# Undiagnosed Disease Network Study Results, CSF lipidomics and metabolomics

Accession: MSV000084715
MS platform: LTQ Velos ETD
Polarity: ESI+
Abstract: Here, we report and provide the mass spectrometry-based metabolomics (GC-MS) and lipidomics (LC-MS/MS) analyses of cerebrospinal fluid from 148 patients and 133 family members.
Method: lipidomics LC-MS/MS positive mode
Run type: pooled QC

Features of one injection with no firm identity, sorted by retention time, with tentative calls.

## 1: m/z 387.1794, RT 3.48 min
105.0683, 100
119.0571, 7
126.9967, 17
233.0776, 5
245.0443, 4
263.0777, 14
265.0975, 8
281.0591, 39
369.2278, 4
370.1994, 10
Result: Tentative composition C22H27O6+. A better scan would help confirm this. Much of the strong signal is not assigned to this ion.

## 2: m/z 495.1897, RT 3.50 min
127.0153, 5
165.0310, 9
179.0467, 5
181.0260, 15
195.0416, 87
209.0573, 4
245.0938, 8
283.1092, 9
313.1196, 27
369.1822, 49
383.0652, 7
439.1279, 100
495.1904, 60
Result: Mass differences fit C4H8 to 439.1279. Formula candidates: C21H37O9P2+ 0.87. If right, neutral C21H36O9P2, [M+H]+. If C21H37O9P2+: peaks explained: 439.1279 C17H29O9P2+, 383.0652 C13H21O9P2+, 369.1822 C19H30O5P+, 313.1196 C15H22O5P+, 283.1092 C14H20O4P+, 245.0938 C11H18O4P+, 209.0573 C7H14O5P+, 195.0416 C6H12O5P+, 181.0260 C5H10O5P+, 179.0467 C6H12O4P+, 165.0310 C5H10O4P+, 127.0153 C2H8O4P+. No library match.

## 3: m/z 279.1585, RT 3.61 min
149.0232, 100 = C8H5O3+
Result: Tentatively Dibutyl phthalate, CCCCOC(=O)c1ccccc1C(=O)OCCCC or a related isomer (C16H22O4, [M+H]+). Class: Benzene and substituted derivatives. Estimated probability 0.52.
Structure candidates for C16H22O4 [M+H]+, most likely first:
  52% Dibutyl phthalate, CCCCOC(=O)c1ccccc1C(=O)OCCCC
  7% Diisobutyl phthalate, CC(C)COC(=O)c1ccccc1C(=O)OCC(C)C
  5% MEHP, CCCCC(CC)COC(=O)c1ccccc1C(=O)O
  36% something else

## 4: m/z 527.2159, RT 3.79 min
127.0154, 64 = C2H8O4P+
179.0467, 11 = C6H12O4P+
189.0310, 21 = C7H10O4P+
197.0573, 18 = C6H14O5P+
227.0679, 100 = C7H16O6P+
241.0623, 23 = C11H14O4P+
245.0936, 53 = C11H18O4P+
401.2085, 89 = C20H34O6P+
Result: Ion C22H41O10P2+, likely [M+H]+ of C22H40O10P2; structure open. Estimated probability 0.81.
Structure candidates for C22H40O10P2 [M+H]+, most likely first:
  14% COP(=O)(OC)OCC(CO)(CO)COP(=O)(OC)Oc1ccc(C(C)(C)C)cc1C(C)(C)C (in silico)
  86% something else

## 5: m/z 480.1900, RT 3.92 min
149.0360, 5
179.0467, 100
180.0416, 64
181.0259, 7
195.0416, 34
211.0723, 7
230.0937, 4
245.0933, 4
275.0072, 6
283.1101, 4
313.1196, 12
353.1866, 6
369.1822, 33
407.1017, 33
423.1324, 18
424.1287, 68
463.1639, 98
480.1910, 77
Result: Mass differences fit NH3 to 463.1639, C4H8 to 424.1287. Formula candidates: C20H36NO8P2+ 0.30. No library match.

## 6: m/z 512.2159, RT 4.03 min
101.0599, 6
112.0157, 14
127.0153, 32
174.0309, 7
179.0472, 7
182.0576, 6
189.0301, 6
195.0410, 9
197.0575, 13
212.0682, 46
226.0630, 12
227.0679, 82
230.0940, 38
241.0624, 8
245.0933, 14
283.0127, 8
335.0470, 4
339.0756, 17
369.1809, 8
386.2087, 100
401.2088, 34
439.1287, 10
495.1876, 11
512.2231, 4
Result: Formula candidates: C21H40NO9P2+ 0.85. If C21H40NO9P2+: fragment formulas: 439.1287 C17H29O9P2+, 401.2088 C20H34O6P+, 386.2087 C19H33NO5P+, 339.0756 C12H21O7P2+, 283.0127 C8H13O7P2+, 245.0933 C11H18O4P+, 241.0624 C11H14O4P+, 230.0940 C10H17NO3P+, 227.0679 C7H16O6P+, 226.0630 C10H13NO3P+, 212.0682 C6H15NO5P+, 197.0575 C6H14O5P+, 195.0410 C6H12O5P+, 189.0301 C7H10O4P+, 182.0576 C5H13NO4P+, 179.0472 C6H12O4P+, 174.0309 C6H9NO3P+, 127.0153 C2H8O4P+, 101.0599 C5H9O2+. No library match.

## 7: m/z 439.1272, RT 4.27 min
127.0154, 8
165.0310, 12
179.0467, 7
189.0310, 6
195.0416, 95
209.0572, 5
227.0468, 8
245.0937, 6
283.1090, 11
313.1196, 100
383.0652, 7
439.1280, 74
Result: Formula candidates: C23H25ClNaO5+ 0.15. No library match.

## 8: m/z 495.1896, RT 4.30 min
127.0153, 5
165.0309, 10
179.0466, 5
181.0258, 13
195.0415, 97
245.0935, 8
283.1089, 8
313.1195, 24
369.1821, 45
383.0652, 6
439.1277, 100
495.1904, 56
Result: Mass differences fit C4H8 to 439.1277. Formula candidates: C21H37O9P2+ 0.87. If right, neutral C21H36O9P2, [M+H]+. If C21H37O9P2+: peaks explained: 439.1277 C17H29O9P2+, 383.0652 C13H21O9P2+, 369.1821 C19H30O5P+, 313.1195 C15H22O5P+, 283.1089 C14H20O4P+, 245.0935 C11H18O4P+, 195.0415 C6H12O5P+, 181.0258 C5H10O5P+, 179.0466 C6H12O4P+, 165.0309 C5H10O4P+, 127.0153 C2H8O4P+. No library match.

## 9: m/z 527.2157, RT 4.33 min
101.0595, 4 = C5H9O2+
127.0153, 64 = C2H8O4P+
179.0467, 11 = C6H12O4P+
189.0310, 22 = C7H10O4P+
197.0573, 19 = C6H14O5P+
227.0679, 100 = C7H16O6P+
241.0624, 24 = C11H14O4P+
245.0936, 54 = C11H18O4P+
401.2085, 92 = C20H34O6P+
Result: Ion C22H41O10P2+, likely [M+H]+ of C22H40O10P2; structure open. Estimated probability 0.81.
Structure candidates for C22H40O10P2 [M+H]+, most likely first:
  14% COP(=O)(OC)OCC(CO)(CO)COP(=O)(OC)Oc1ccc(C(C)(C)C)cc1C(C)(C)C (in silico)
  86% something else

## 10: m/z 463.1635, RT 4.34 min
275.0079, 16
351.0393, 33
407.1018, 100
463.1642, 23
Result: Mass differences fit C4H8 to 407.1018. Formula candidates: C20H33O8P2+ 0.41. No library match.

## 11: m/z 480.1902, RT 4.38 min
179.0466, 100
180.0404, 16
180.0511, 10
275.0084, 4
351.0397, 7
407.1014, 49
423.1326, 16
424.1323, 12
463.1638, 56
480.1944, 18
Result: Mass differences fit NH3 to 463.1638. No confident formula. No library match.

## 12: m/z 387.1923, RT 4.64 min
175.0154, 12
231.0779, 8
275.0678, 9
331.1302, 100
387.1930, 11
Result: Mass differences fit C4H8 to 331.1302. Formula candidates: C19H32O6P+ 0.49. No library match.

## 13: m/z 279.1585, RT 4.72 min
149.0231, 100 = C8H5O3+
Result: Tentatively Dibutyl phthalate, CCCCOC(=O)c1ccccc1C(=O)OCCCC or a related isomer (C16H22O4, [M+H]+). Class: Benzene and substituted derivatives. Estimated probability 0.52.
Structure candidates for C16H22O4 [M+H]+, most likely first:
  52% Dibutyl phthalate, CCCCOC(=O)c1ccccc1C(=O)OCCCC
  7% Diisobutyl phthalate, CC(C)COC(=O)c1ccccc1C(=O)OCC(C)C
  5% MEHP, CCCCC(CC)COC(=O)c1ccccc1C(=O)O
  36% something else

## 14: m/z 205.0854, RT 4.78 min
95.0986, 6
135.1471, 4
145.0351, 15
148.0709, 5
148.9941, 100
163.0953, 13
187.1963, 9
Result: Tentative composition C12H13O3+. A better scan would help confirm this. Much of the strong signal is not assigned to this ion.

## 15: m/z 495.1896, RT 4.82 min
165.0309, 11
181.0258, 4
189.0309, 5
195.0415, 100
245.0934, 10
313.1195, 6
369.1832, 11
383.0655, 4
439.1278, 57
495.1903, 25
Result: Mass differences fit C4H8 to 439.1278. Formula candidates: C21H37O9P2+ 0.88. If right, neutral C21H36O9P2, [M+H]+. If C21H37O9P2+: fragments: 439.1278 C17H29O9P2+, 383.0655 C13H21O9P2+, 369.1832 C19H30O5P+, 313.1195 C15H22O5P+, 245.0934 C11H18O4P+, 195.0415 C6H12O5P+, 189.0309 C7H10O4P+, 181.0258 C5H10O5P+, 165.0309 C5H10O4P+. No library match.

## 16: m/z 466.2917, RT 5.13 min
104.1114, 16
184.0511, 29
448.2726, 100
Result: Tentative composition C22H45NO7P+. A better scan would help confirm this. Much of the strong signal is not assigned to this ion.

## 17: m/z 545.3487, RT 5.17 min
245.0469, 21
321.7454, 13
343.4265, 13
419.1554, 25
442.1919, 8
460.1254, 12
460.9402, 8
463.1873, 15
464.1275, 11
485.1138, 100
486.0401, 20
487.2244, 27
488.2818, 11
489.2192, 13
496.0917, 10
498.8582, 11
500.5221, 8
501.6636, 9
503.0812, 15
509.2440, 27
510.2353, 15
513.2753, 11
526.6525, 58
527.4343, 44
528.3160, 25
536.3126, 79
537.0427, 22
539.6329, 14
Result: Tentative composition C31H50N2O4P+. This ion alone may not settle the call. Much of the strong signal is not assigned to this ion.

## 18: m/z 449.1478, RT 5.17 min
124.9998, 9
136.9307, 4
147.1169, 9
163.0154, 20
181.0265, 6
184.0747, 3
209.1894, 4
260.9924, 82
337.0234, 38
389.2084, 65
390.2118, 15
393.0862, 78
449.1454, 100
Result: Mass differences fit C4H8 to 393.0862. Fragments with one fitting formula: 147.1169 C11H15+. No confident formula. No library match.

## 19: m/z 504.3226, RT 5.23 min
319.1086, 5 = C17H20O4P+
375.1716, 100 = C21H28O4P+
431.2339, 67 = C25H36O4P+
487.2967, 20 = C29H44O4P+
Result: Tentative composition C29H47NO4P+. Estimated probability 0.59.
Structure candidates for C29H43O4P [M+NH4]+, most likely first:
  47% CC(C)(C)c1cc2c(c(C(C)(C)C)c1)OP(=O)(O)Oc1c(cc(C(C)(C)C)cc1C(C)(C)C)C2
  53% something else
